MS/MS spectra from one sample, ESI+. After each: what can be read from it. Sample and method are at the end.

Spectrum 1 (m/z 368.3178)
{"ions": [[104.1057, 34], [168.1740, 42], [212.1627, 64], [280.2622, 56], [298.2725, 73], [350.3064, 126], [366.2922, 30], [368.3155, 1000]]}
Losses from the precursor: H2O to 350.3064. Fragments with one fitting formula: 168.1740 C11H22N+. Formula: undetermined. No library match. Retention 479 s.

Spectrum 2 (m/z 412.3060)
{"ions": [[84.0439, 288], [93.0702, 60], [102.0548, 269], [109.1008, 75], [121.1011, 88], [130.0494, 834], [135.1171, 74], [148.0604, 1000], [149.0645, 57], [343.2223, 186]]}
Tentatively the lipid FA 18:1 amide of glutamic acid (C23H41NO5, [M+H]+). Retention 470 s.
Peak assignments: 148.0604: C5H10NO4+; 135.1171: C10H15+; 130.0494: C5H8NO3+; 121.1011: C9H13+; 109.1008: C8H13+; 102.0548: C4H8NO2+; 93.0702: C7H9+; 84.0439: C4H6NO+

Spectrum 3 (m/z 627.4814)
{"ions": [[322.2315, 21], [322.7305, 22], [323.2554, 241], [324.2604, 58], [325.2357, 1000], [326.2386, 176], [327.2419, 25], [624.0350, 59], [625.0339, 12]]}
Best ion formula, uncertain: C34H68NaO8+. Retention 463 s.
Peak assignments: 323.2554: C18H36NaO3+

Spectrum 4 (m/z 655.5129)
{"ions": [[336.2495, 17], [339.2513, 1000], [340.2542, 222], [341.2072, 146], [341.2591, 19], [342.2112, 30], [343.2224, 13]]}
Best ion formula, uncertain: C36H72NaO8+. Retention 484 s.

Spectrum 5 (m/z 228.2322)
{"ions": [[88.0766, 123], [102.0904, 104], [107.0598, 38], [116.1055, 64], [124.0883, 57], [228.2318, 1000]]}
Ion formula C14H30NO+; adduct and structure open. Retention 452 s.

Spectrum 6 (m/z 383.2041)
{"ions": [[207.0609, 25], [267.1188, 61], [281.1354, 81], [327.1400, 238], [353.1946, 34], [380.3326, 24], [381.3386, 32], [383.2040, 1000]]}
Likely Tributyl citrate, CCCCOC(=O)CC(O)(CC(=O)OCCCC)C(=O)OCCCC (C18H32O7, [M+Na]+). Retention 447 s.
Peak assignments: 383.2040: C18H32NaO7+ precursor; 353.1946: C17H30NaO6+ (loss of CH2O); 327.1400: C14H24NaO7+ (loss of C4H8); 281.1354: C13H22NaO5+; 267.1188: C12H20NaO5+
Structure candidates for C18H32O7 [M+Na]+, most likely first: 0.86 Tributyl citrate, CCCCOC(=O)CC(O)(CC(=O)OCCCC)C(=O)OCCCC; 0.06 tris(2-methylpropyl) 2-hydroxypropane-1,2,3-tricarboxylate, CC(C)COC(=O)CC(O)(CC(=O)OCC(C)C)C(=O)OCC(C)C; 0.08 other

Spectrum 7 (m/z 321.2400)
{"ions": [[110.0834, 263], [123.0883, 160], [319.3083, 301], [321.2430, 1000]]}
Ion formula C18H34NaO3+; adduct and structure open. This ion alone may not settle the call. Retention 469 s.

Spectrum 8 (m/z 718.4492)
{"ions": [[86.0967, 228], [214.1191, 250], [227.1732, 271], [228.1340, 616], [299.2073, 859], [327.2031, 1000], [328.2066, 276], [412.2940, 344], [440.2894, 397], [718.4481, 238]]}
Likely formula C36H59N7O8 ([M+H]+, ion C36H60N7O8+). Class: Polypeptides. Retention 285 s.
Peak assignments: 718.4481: C36H60N7O8+ precursor; 440.2894: C26H38N3O3+; 412.2940: C25H38N3O2+; 327.2031: C15H27N4O4+; 299.2073: C14H27N4O3+; 228.1340: C10H18N3O3+; 214.1191: C9H16N3O3+; 86.0967: C5H12N+

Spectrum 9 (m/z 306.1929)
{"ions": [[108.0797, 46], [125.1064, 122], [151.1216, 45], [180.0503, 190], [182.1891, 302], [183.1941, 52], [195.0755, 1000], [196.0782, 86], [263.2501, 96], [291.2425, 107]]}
Fragments with one fitting formula: 125.1064 C7H13N2+. Formula candidates: C15H24N5O2+ 0.19. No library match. Retention 321 s.

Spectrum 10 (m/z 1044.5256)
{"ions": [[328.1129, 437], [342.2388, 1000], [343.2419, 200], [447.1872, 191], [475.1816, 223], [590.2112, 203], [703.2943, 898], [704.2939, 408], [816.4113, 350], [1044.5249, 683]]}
Best ion formula, uncertain: C49H74N9O16+. Retention 286 s.

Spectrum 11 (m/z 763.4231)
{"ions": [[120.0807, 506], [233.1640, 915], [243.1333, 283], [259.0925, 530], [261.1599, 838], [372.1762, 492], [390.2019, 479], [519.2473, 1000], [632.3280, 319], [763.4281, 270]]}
Likely formula C37H58N6O11 ([M+H]+, ion C37H59N6O11+). Retention 274 s.
Peak assignments: 763.4281: C37H59N6O11+ precursor; 632.3280: C31H46N5O9+; 519.2473: C27H37NO9+•; 390.2019: C20H28N3O5+; 372.1762: C16H26N3O7+; 261.1599: C15H21N2O2+; 243.1333: C11H19N2O4+; 233.1640: C14H21N2O+; 120.0807: C8H10N+

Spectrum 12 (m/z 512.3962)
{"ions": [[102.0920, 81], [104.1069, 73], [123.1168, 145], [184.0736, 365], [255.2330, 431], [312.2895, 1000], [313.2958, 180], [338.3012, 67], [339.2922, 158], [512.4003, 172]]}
Fragments with one fitting formula: 123.1168 C9H15+, 104.1069 C5H14NO+. Formula: undetermined. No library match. Retention 439 s.

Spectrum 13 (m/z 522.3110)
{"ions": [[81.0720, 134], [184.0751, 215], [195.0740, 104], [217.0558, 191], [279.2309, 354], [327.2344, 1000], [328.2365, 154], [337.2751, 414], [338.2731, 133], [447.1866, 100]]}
Formula: undetermined. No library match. Retention 398 s.

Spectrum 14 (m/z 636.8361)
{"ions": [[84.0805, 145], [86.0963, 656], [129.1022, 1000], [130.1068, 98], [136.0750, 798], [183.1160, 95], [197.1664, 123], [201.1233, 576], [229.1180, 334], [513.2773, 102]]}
Fragments with one fitting formula: 129.1022 C6H13N2O+, 86.0963 C5H12N+, 84.0805 C5H10N+. Commonly read as 86.0963 (leucine or isoleucine immonium), though other structures fit. Formula: undetermined. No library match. Retention 304 s.

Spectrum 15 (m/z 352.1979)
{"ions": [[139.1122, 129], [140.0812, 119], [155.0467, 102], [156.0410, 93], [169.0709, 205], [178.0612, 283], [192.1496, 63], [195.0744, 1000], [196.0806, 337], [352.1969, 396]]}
Fragments with one fitting formula: 140.0812 C6H10N3O+, 139.1122 C9H15O+. Formula: undetermined. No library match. Retention 272 s.

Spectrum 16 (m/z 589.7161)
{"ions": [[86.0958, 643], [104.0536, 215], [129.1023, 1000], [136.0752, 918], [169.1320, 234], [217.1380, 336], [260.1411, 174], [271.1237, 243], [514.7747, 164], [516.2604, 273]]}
Fragments with one fitting formula: 129.1023 C6H13N2O+, 86.0958 C5H12N+. Commonly read as 86.0958 (leucine or isoleucine immonium), though other structures fit. Formula: undetermined. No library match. Retention 340 s.

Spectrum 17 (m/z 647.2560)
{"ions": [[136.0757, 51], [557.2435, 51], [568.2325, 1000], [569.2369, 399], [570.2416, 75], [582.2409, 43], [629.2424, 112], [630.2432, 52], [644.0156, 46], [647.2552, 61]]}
Losses from the precursor: H2O to 629.2424. Fragments with one fitting formula: 136.0757 C8H10NO+. Formula: undetermined. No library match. Retention 318 s.

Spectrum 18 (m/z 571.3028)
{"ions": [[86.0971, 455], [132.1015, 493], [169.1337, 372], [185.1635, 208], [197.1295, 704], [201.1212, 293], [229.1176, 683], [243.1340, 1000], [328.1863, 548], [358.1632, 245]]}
Fragments with one fitting formula: 169.1337 C9H17N2O+, 86.0971 C5H12N+. Formula: undetermined. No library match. Retention 273 s.

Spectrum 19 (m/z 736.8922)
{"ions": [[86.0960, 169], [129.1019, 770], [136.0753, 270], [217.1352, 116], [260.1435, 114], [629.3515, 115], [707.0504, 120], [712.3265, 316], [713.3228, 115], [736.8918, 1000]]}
Fragments with one fitting formula: 86.0960 C5H12N+. Commonly read as 86.0960 (leucine or isoleucine immonium), though other structures fit. Formula: undetermined. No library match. Retention 331 s.

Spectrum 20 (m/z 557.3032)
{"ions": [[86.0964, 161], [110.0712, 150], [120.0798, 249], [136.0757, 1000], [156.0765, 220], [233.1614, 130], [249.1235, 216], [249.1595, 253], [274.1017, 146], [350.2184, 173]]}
Fragments with one fitting formula: 136.0757 C8H10NO+, 120.0798 C8H10N+, 86.0964 C5H12N+. Commonly read as 136.0757 (tyrosine immonium), 120.0798 (phenylalanine immonium), 86.0964 (leucine or isoleucine immonium), though other structures fit. Formula: undetermined. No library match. Retention 301 s.

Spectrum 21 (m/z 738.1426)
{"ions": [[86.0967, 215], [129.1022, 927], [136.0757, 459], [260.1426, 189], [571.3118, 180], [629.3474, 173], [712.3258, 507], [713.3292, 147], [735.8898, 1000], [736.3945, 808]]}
Fragments with one fitting formula: 136.0757 C8H10NO+, 129.1022 C6H13N2O+, 86.0967 C5H12N+. Commonly read as 136.0757 (tyrosine immonium), 86.0967 (leucine or isoleucine immonium), though other structures fit. Formula: undetermined. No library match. Retention 336 s.

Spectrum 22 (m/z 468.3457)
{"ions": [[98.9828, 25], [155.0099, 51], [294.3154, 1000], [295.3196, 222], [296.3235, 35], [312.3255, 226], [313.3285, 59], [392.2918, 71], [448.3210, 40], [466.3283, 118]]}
Probably LPE O-18:0, C23H50NO6P, as [M+H]+. Retention 465 s.
Peak assignments: 392.2918: C20H43NO4P+ (loss of C3H8O2); 312.3255: C20H42NO+; 294.3154: C20H40N+; 155.0099: C3H8O5P+

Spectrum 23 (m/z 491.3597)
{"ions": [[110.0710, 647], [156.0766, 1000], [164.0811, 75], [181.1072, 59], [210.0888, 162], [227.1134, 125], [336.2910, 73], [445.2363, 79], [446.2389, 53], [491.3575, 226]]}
Tentatively the lipid FA 18:1 amide of carnosine (C27H46N4O4, [M+H]+). Retention 411 s.
Peak assignments: 491.3575: C27H47N4O4+ precursor; 227.1134: C9H15N4O3+; 181.1072: C8H13N4O+; 164.0811: C8H10N3O+; 156.0766: C6H10N3O2+; 110.0710: C5H8N3+

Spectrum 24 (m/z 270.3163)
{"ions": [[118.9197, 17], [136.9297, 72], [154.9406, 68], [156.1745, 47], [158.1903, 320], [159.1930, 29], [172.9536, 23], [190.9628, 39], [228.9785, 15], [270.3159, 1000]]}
Likely formula C18H40N ([M]+, ion C18H40N+). Retention 402 s.
Peak assignments: 270.3159: C18H40N+ precursor; 158.1903: C10H24N+; 156.1745: C10H22N+
Structure candidates for C18H40N [M]+, most likely first: 0.30 Dimethyldioctylammonium, CCCCCCCC[N+](C)(C)CCCCCCCC; 0.70 other

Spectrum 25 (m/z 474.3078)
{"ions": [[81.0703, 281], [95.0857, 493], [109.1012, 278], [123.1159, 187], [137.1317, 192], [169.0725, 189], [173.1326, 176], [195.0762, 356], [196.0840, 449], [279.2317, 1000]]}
Fragments with one fitting formula: 173.1326 C13H17+, 137.1317 C10H17+, 123.1159 C9H15+, 109.1012 C8H13+, 95.0857 C7H11+, 81.0703 C6H9+. Formula: undetermined. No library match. Retention 390 s.

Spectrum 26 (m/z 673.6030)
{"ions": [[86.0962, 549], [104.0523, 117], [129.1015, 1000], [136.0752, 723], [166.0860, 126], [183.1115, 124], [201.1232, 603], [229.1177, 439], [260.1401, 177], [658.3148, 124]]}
Fragments with one fitting formula: 86.0962 C5H12N+. Commonly read as 86.0962 (leucine or isoleucine immonium), though other structures fit. Formula: undetermined. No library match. Retention 317 s.

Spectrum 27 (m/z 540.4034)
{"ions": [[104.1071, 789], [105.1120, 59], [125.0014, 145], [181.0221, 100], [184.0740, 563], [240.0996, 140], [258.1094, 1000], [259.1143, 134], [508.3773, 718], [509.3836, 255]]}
Losses from the precursor: CH4O to 508.3773. Fragments with one fitting formula: 104.1071 C5H14NO+. Commonly read as 104.1071 (choline), though other structures fit. Formula: undetermined. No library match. Retention 469 s.

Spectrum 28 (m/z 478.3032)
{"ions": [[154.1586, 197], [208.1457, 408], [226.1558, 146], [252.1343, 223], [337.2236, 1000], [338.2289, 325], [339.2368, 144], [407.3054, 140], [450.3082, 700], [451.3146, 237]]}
Losses from the precursor: CO to 450.3082. Fragments with one fitting formula: 154.1586 C10H20N+. Formula: undetermined. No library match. Retention 331 s.

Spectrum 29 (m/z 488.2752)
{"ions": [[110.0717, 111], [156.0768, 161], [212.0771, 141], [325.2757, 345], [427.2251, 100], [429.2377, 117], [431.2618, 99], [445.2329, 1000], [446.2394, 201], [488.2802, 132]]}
Probably LPE 17:1, C22H44NO7P, as [M+Na]+. This ion alone may not settle the call. Retention 413 s.
Peak assignments: 445.2329: C20H39NaO7P+ (loss of C2H5N)

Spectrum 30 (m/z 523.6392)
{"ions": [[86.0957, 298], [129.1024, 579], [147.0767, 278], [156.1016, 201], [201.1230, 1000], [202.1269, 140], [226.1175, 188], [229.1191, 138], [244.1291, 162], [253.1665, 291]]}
Fragments with one fitting formula: 156.1016 C8H14NO2+, 129.1024 C6H13N2O+, 86.0957 C5H12N+. Commonly read as 86.0957 (leucine or isoleucine immonium), though other structures fit. Formula: undetermined. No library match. Retention 275 s.

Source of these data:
Source given for the study: food metagenome
Instrument: maXis
Extract: ethanol-water (19:1)
Material: ground meat
Method: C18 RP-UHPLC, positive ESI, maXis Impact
Strain: conventional ground beef
Data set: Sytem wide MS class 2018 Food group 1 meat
